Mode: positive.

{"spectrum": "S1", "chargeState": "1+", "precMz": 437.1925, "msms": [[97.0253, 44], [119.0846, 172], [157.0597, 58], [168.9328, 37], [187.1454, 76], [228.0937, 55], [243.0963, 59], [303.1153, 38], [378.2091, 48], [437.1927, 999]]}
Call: Best ion formula, uncertain: C24H30NaO6+. This scan alone may not settle the call. Confidence 0.72. Observed at 307 s.
Structure candidates for C24H30O6 [M+Na]+, most likely first: 0.27 Dimethyldibenzylidene sorbitol, Cc1ccc(C2OC3COC(c4ccc(C)c(C)c4)OC3C(C(O)CO)O2)cc1C; 0.14 CCc1ccc(C2OC3COC(c4ccc(CC)cc4)OC3C(C(O)CO)O2)cc1; 0.59 none of these
Peaks: 97.0253 C3H6NaO2+; 119.0846 C9H11+; 228.0937 C18H12+•; 437.1927 C24H30NaO6+ precursor

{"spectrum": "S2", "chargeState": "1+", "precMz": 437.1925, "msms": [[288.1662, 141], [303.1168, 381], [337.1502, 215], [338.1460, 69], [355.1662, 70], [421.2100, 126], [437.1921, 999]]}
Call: Best ion formula, uncertain: C24H30NaO6+. This scan alone may not settle the call. Observed at 302 s.

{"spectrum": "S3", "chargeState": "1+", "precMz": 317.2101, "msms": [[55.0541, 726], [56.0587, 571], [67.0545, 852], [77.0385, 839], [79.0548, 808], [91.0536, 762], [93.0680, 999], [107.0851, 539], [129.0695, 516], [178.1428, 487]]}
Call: Composition C20H29O3+; not identified further. Confidence 0.98. Observed at 319 s.
Structure candidates, most likely first: 0.22 PGI2, CCCCCC(O)C=CC1C(O)CC2OC(=CCCCC(=O)O)CC21 as [M+H-2H2O]+; 0.04 Prostaglandin H2, CCCCCC(O)C=CC1C2CC(OO2)C1CC=CCCCC(=O)O as [M+H-2H2O]+; 0.03 15-deoxy-PGJ2, CCCCCC=CC=C1C(=O)C=CC1CC=CCCCC(=O)O as [M+H]+; 0.71 none of these
Peaks: 55.0541 C4H7+; 67.0545 C5H7+; 77.0385 C6H5+; 79.0548 C6H7+; 91.0536 C7H7+; 107.0851 C8H11+; 129.0695 C10H9+

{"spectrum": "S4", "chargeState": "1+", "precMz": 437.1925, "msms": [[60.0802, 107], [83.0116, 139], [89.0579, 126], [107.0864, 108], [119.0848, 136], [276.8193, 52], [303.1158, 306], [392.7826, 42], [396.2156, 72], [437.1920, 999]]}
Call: Best ion formula, uncertain: C24H30NaO6+. This scan alone may not settle the call. Confidence 0.76. Observed at 308 s.
Structure candidates for C24H30O6 [M+Na]+, most likely first: 0.11 Dimethyldibenzylidene sorbitol, Cc1ccc(C2OC3COC(c4ccc(C)c(C)c4)OC3C(C(O)CO)O2)cc1C; 0.05 CCc1ccc(C2OC3COC(c4ccc(CC)cc4)OC3C(C(O)CO)O2)cc1; 0.84 none of these
Peaks: 83.0116 C4H3O2+; 107.0864 C8H11+; 119.0848 C9H11+; 437.1920 C24H30NaO6+ precursor

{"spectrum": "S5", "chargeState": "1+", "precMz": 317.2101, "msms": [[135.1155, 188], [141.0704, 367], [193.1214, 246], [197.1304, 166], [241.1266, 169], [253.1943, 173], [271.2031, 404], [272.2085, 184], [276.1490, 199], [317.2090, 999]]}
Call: Composition C20H29O3+; not identified further. Observed at 321 s.

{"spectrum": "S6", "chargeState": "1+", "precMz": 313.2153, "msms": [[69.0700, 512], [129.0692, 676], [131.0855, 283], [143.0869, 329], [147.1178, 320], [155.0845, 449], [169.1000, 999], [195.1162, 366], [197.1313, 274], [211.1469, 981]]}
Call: Likely formula C21H28O2 ([M+H]+, ion C21H29O2+). Confidence 0.72. Observed at 315 s.
Structure candidates, most likely first: 0.15 COC(=O)C12CCCC(C)(C)C1C=Cc1cc(C(C)C)ccc12 as [M+H]+; 0.09 COC(=O)C1(C)CCCC2(C)c3ccc(C(C)C)cc3C=CC12 as [M+H]+; 0.04 CC(C)(C)c1ccc2c(c1)C=CC1C(C)(C(=O)O)CCCC21C as [M+H]+; 0.04 CC(C)c1ccc2c(c1)CC1OC(=O)CC3(C)CCCC2(C)C13 as [M+H]+; 0.03 COC(=O)C1(C)CCCC2(C)c3ccc(C(C)C)cc3C(O)CC12 as [M+H-H2O]+; 0.65 none of these
Peaks: 69.0700 C5H9+; 129.0692 C10H9+; 131.0855 C10H11+; 155.0845 C12H11+; 169.1000 C13H13+; 195.1162 C15H15+; 197.1313 C15H17+; 211.1469 C16H19+

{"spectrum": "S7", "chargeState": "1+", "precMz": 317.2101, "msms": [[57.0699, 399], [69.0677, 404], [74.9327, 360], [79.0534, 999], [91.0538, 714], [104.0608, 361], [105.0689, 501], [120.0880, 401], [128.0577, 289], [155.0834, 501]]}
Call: Likely formula C20H28O3 ([M+H]+, ion C20H29O3+). Confidence 0.84. Observed at 321 s.
Structure candidates, most likely first: 0.16 PGI2, CCCCCC(O)C=CC1C(O)CC2OC(=CCCCC(=O)O)CC21 as [M+H-2H2O]+; 0.06 15-deoxy-PGJ2, CCCCCC=CC=C1C(=O)C=CC1CC=CCCCC(=O)O as [M+H]+; 0.04 Prostaglandin H2, CCCCCC(O)C=CC1C2CC(OO2)C1CC=CCCCC(=O)O as [M+H-2H2O]+; 0.03 PGD2 (LMFA03010004), CCCCCC(O)C=CC1C(=O)CC(O)C1CC=CCCCC(=O)O as [M+H-2H2O]+; 0.71 none of these
Peaks: 57.0699 C4H9+; 79.0534 C6H7+; 91.0538 C7H7+; 105.0689 C8H9+

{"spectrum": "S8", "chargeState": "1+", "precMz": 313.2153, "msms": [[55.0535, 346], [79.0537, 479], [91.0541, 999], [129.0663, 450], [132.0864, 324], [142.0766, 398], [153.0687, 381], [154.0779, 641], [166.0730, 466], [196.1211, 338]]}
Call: Best ion formula, uncertain: C21H29O2+. Confidence 0.84. Observed at 316 s.
Peaks: 55.0535 C4H7+; 79.0537 C6H7+; 91.0541 C7H7+; 142.0766 C11H10+•; 153.0687 C12H9+; 154.0779 C12H10+•

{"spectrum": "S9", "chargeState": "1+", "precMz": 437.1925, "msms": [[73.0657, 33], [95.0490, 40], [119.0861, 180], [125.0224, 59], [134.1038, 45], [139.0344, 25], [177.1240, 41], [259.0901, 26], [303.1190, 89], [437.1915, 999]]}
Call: Best ion formula, uncertain: C24H30NaO6+. Confidence 0.74. Observed at 306 s.
Structure candidates for C24H30O6 [M+Na]+, most likely first: 0.43 Dimethyldibenzylidene sorbitol, Cc1ccc(C2OC3COC(c4ccc(C)c(C)c4)OC3C(C(O)CO)O2)cc1C; 0.23 CCc1ccc(C2OC3COC(c4ccc(CC)cc4)OC3C(C(O)CO)O2)cc1; 0.34 none of these
Peaks: 95.0490 C6H7O+; 119.0861 C9H11+; 125.0224 C6H5O3+; 177.1240 C10H18NaO+; 303.1190 C15H20NaO5+; 437.1915 C24H30NaO6+ precursor

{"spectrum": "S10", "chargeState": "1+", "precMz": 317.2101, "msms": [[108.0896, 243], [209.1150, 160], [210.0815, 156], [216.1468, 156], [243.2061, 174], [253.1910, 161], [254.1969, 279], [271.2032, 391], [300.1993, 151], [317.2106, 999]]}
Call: Best ion formula, uncertain: C20H29O3+. Some main peaks are unassigned, so the spectrum may be mixed. Observed at 319 s.

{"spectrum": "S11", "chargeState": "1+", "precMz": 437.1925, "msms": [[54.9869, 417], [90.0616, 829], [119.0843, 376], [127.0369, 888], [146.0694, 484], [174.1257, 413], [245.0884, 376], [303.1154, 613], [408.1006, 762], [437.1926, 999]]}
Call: Best ion formula, uncertain: C24H30NaO6+. This scan alone may not settle the call. Observed at 316 s.

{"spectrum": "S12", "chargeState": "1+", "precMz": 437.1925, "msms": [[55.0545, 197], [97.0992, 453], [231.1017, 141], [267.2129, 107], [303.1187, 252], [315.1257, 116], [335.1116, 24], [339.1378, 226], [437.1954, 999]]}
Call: Best ion formula, uncertain: C24H30NaO6+. This scan alone may not settle the call. Observed at 312 s.

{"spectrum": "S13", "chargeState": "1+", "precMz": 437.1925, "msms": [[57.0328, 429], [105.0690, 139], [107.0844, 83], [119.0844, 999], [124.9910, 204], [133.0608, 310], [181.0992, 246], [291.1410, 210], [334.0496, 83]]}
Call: Best ion formula, uncertain: C24H30NaO6+. This scan alone may not settle the call. Confidence 0.72. Observed at 306 s.
Structure candidates for C24H30O6 [M+Na]+, most likely first: 0.27 Dimethyldibenzylidene sorbitol, Cc1ccc(C2OC3COC(c4ccc(C)c(C)c4)OC3C(C(O)CO)O2)cc1C; 0.14 CCc1ccc(C2OC3COC(c4ccc(CC)cc4)OC3C(C(O)CO)O2)cc1; 0.59 none of these
Peaks: 57.0328 C3H5O+; 105.0690 C8H9+; 107.0844 C8H11+; 119.0844 C9H11+

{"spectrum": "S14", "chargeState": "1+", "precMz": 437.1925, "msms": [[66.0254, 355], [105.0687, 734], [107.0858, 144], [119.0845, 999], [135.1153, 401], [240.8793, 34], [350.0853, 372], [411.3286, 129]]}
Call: Best ion formula, uncertain: C24H30NaO6+. This scan alone may not settle the call. Confidence 0.76. Observed at 311 s.
Structure candidates for C24H30O6 [M+Na]+, most likely first: 0.11 Dimethyldibenzylidene sorbitol, Cc1ccc(C2OC3COC(c4ccc(C)c(C)c4)OC3C(C(O)CO)O2)cc1C; 0.05 CCc1ccc(C2OC3COC(c4ccc(CC)cc4)OC3C(C(O)CO)O2)cc1; 0.84 none of these
Peaks: 105.0687 C8H9+; 107.0858 C8H11+; 119.0845 C9H11+

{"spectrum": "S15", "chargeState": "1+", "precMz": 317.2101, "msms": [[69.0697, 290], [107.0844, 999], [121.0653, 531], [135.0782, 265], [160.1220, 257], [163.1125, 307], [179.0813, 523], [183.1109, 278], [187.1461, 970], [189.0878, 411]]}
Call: Composition C20H29O3+; not identified further. Some main peaks are unassigned, so the spectrum may be mixed. Observed at 319 s.

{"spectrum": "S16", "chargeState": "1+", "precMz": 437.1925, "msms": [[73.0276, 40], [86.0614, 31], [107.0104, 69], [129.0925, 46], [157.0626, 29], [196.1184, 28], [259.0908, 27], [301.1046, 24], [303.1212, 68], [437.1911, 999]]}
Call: Best ion formula, uncertain: C24H30NaO6+. Confidence 0.58. Observed at 305 s.
Structure candidates for C24H30O6 [M+Na]+, most likely first: 0.17 Dimethyldibenzylidene sorbitol, Cc1ccc(C2OC3COC(c4ccc(C)c(C)c4)OC3C(C(O)CO)O2)cc1C; 0.08 CCc1ccc(C2OC3COC(c4ccc(CC)cc4)OC3C(C(O)CO)O2)cc1; 0.75 none of these
Peaks: 73.0276 C3H5O2+; 107.0104 C4H4NaO2+; 157.0626 C9H10NaO+; 301.1046 C15H18NaO5+; 437.1911 C24H30NaO6+ precursor

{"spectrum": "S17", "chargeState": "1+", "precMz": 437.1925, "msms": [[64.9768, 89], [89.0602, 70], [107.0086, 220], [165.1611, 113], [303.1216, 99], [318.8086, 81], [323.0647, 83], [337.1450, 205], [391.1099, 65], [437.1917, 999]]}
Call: Best ion formula, uncertain: C24H30NaO6+. This scan alone may not settle the call. Observed at 309 s.

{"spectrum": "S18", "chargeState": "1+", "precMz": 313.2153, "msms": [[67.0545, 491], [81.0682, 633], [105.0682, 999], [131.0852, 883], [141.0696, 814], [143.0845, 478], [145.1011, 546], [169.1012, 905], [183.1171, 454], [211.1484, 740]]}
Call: Composition C21H29O2+; not identified further. Confidence 1.00. Observed at 317 s.
Structure candidates for C21H28O2 [M+H]+, most likely first: 0.16 dydrogesterone, CC(=O)C1CCC2C3C=CC4=CC(=O)CCC4(C)C3CCC12C; 0.05 COC(=O)C1(C)CCCC2(C)c3ccc(C(C)C)cc3C=CC12; 0.79 none of these
Peaks: 67.0545 C5H7+; 131.0852 C10H11+; 141.0696 C11H9+; 143.0845 C11H11+; 145.1011 C11H13+; 169.1012 C13H13+; 183.1171 C14H15+; 211.1484 C16H19+

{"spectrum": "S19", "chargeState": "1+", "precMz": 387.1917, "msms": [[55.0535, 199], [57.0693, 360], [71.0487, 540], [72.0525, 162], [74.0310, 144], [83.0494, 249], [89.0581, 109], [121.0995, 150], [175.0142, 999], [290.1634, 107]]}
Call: Likely formula C19H31O6P ([M+H]+, ion C19H32O6P+). Confidence 0.70. Observed at 298 s.
Structure candidates for C19H31O6P [M+H]+, most likely first: 0.17 CC(C)(C)c1ccc(OP2(=O)OCC(CO)(CO)CO2)c(C(C)(C)C)c1 (in silico); 0.83 none of these
Peaks: 55.0535 C4H7+; 57.0693 C4H9+; 71.0487 C4H7O+; 83.0494 C5H7O+; 175.0142 C6H8O4P+

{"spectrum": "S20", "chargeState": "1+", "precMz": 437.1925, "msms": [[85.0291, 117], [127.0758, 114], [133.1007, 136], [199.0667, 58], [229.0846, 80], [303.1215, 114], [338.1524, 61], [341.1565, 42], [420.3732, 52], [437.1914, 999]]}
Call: Best ion formula, uncertain: C24H30NaO6+. This scan alone may not settle the call. Confidence 0.72. Observed at 304 s.
Structure candidates for C24H30O6 [M+Na]+, most likely first: 0.27 Dimethyldibenzylidene sorbitol, Cc1ccc(C2OC3COC(c4ccc(C)c(C)c4)OC3C(C(O)CO)O2)cc1C; 0.14 CCc1ccc(C2OC3COC(c4ccc(CC)cc4)OC3C(C(O)CO)O2)cc1; 0.59 none of these
Peaks: 85.0291 C4H5O2+; 127.0758 C7H11O2+; 133.1007 C10H13+; 338.1524 C21H22O4+•; 437.1914 C24H30NaO6+ precursor

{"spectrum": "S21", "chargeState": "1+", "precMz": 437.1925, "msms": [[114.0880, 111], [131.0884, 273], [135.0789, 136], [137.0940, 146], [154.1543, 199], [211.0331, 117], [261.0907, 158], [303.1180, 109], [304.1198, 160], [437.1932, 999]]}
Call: Best ion formula, uncertain: C24H30NaO6+. This scan alone may not settle the call. Observed at 314 s.

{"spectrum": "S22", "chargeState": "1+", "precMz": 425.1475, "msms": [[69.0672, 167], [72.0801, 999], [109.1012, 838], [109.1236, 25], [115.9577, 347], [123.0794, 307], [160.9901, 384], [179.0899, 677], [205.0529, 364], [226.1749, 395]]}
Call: Best ion formula, uncertain: C19H31KO6P+. This ion alone may not settle the call. Some main peaks are unassigned, so the spectrum may be mixed. Observed at 299 s.

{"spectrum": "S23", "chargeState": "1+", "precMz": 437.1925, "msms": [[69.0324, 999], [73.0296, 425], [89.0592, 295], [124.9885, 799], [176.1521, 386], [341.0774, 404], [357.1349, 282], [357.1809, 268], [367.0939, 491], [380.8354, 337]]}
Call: Best ion formula, uncertain: C24H30NaO6+. This scan alone may not settle the call. Observed at 317 s.

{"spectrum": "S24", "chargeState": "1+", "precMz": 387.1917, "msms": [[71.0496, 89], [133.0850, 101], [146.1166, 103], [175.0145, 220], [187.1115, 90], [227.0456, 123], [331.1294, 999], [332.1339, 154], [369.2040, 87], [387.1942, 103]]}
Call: Best ion formula, uncertain: C21H27N2O5+. Confidence 0.76. Observed at 298 s.
Peaks: 71.0496 C4H7O+; 146.1166 C7H16NO2+; 187.1115 C13H15O+; 227.0456 C12H7N2O3+; 331.1294 C17H19N2O5+ (loss of C4H8); 387.1942 C21H27N2O5+ precursor

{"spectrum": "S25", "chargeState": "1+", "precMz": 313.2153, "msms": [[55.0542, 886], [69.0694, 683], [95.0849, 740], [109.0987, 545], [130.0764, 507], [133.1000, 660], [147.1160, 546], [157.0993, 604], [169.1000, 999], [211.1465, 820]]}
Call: Best ion formula, uncertain: C21H29O2+. Confidence 0.66. Observed at 317 s.
Peaks: 55.0542 C4H7+; 69.0694 C5H9+; 95.0849 C7H11+; 147.1160 C11H15+; 169.1000 C13H13+; 211.1465 C16H19+

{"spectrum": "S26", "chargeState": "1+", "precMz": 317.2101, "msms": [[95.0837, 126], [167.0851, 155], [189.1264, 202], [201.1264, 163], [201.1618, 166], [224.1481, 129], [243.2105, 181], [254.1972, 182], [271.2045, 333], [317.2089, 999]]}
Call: Likely formula C20H28O3 ([M+H]+, ion C20H29O3+). Observed at 322 s.

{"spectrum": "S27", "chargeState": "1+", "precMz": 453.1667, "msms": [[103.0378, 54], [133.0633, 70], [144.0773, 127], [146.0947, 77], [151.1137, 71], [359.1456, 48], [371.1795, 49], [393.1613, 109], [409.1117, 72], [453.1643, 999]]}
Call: Small ions: 103.0378 C4H7O3+. Observed at 313 s.

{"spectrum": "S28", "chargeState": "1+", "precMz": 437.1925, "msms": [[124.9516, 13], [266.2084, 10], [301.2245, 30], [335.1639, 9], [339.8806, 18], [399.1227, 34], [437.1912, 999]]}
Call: Best ion formula, uncertain: C24H30NaO6+. This scan alone may not settle the call. Observed at 301 s.

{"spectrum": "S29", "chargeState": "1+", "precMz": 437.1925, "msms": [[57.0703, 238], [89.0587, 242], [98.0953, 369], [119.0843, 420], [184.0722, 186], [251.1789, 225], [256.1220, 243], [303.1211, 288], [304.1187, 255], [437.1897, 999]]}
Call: Small ions: 98.0953 C6H12N+, 89.0587 C4H9O2+, 57.0703 C4H9+. Often a marker: 89.0587 (polyethylene glycol unit); isomers are possible. Observed at 313 s.

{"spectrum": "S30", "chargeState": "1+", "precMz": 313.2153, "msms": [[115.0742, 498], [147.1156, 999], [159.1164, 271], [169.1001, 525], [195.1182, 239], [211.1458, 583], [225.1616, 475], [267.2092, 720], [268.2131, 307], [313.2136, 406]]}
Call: Precursor loses CH2O2 to 267.2092. Small ions: 159.1164 C12H15+. Observed at 317 s.

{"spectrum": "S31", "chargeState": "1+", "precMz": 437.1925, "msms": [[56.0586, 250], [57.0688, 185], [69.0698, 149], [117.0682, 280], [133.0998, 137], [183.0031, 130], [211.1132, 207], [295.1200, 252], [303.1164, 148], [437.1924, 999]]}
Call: Best ion formula, uncertain: C24H30NaO6+. This scan alone may not settle the call. Observed at 311 s.

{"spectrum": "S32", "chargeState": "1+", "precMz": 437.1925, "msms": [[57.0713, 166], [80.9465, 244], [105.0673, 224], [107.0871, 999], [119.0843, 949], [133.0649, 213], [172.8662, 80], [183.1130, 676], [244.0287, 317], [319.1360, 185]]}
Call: Best ion formula, uncertain: C24H30NaO6+. This scan alone may not settle the call. Observed at 304 s.

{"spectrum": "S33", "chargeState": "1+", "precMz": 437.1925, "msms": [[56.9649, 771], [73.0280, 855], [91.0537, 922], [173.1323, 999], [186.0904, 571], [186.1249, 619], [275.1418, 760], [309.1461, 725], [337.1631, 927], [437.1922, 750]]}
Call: Best ion formula, uncertain: C24H30NaO6+. This scan alone may not settle the call. Confidence 0.75. Observed at 315 s.
Structure candidates for C24H30O6 [M+Na]+, most likely first: 0.10 Dimethyldibenzylidene sorbitol, Cc1ccc(C2OC3COC(c4ccc(C)c(C)c4)OC3C(C(O)CO)O2)cc1C; 0.05 CCc1ccc(C2OC3COC(c4ccc(CC)cc4)OC3C(C(O)CO)O2)cc1; 0.85 none of these
Peaks: 73.0280 C3H5O2+; 91.0537 C7H7+; 173.1323 C13H17+; 309.1461 C18H22NaO3+; 437.1922 C24H30NaO6+ precursor

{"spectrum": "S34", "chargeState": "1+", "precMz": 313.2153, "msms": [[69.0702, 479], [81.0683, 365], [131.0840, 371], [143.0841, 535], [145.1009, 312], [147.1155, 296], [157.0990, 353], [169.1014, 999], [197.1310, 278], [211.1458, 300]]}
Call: Small ions: 169.1014 C13H13+, 145.1009 C11H13+, 69.0702 C5H9+. Observed at 319 s.

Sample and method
Organism: Tolypocladium inflatum
MS platform: 6545 Q-TOF LC/MS
Preparation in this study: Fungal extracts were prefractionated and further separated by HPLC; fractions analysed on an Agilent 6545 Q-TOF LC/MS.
Study design: Prefractions and HPLC fractions from four Tolypocladium fungal species were analysed by LC-MS and molecular networking to find peptaibols and related peptides such as tolypocladamide. The runs include methanol blanks and successive fractionation steps of T. inflatum.
Study: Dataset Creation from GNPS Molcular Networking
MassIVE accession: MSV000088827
